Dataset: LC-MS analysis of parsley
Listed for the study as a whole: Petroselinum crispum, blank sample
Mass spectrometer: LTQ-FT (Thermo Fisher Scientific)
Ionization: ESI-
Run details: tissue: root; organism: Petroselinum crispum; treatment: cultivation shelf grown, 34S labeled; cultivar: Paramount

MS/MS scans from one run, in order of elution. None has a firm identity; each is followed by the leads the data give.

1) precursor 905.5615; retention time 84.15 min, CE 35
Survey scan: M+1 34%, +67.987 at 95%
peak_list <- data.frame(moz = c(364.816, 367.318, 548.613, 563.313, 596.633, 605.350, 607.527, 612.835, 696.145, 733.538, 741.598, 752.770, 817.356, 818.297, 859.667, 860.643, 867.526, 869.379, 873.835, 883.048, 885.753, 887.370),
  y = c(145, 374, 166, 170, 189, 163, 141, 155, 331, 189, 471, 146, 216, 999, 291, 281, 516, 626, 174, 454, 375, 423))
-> Best ion formula, uncertain: C42H87N2O14P2-. Another ion of the same compound would help confirm this. Much of the strong signal is not assigned to this ion.

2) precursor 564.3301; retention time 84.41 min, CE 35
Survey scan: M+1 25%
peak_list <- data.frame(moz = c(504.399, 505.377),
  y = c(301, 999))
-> The ion is C27H51NO9P-. A better scan would help confirm this. Much of the strong signal is not assigned to this ion.

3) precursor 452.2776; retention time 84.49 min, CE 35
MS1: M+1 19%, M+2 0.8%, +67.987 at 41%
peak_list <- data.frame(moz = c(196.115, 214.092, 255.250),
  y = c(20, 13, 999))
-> Best ion formula, uncertain: C21H43NO7P-. A better scan would help confirm this.

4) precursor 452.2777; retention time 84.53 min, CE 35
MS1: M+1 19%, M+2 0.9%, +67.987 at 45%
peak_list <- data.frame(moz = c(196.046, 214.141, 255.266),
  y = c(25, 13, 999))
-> Best ion formula, uncertain: C21H43NO7P-. A better scan would help confirm this.

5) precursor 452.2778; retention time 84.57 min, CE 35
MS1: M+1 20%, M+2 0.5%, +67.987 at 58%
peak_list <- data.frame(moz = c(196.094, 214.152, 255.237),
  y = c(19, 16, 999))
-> Ion C21H43NO7P-, likely [M-H]- of C21H44NO7P; structure open.

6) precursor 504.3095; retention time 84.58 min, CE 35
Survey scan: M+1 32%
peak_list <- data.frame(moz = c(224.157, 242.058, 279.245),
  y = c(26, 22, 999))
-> Ion C25H47NO7P-, likely [M-H]- of C25H48NO7P; structure open. A better scan would help confirm this.
Possible structures for C25H48NO7P [M-H]- (probability): 0.12 CCCCCC=CCC=CCCCCCCCC(=O)OCC(O)COP(=O)(O)OCCN(C)C (in silico) | 0.12 CCCCCC=CCC=CCCCCCCCC(=O)OC(CO)COP(=O)(O)OCCN(C)C | 0.76 other

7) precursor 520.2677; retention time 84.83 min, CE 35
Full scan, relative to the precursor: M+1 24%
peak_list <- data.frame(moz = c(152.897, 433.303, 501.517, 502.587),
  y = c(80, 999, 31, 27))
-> Best ion formula, uncertain: C24H43NO9P-. A better scan would help confirm this.

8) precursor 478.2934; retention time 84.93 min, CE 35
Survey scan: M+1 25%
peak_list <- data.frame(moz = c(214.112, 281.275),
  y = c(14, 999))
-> Best ion formula, uncertain: C23H45NO7P-. A better scan would help confirm this.
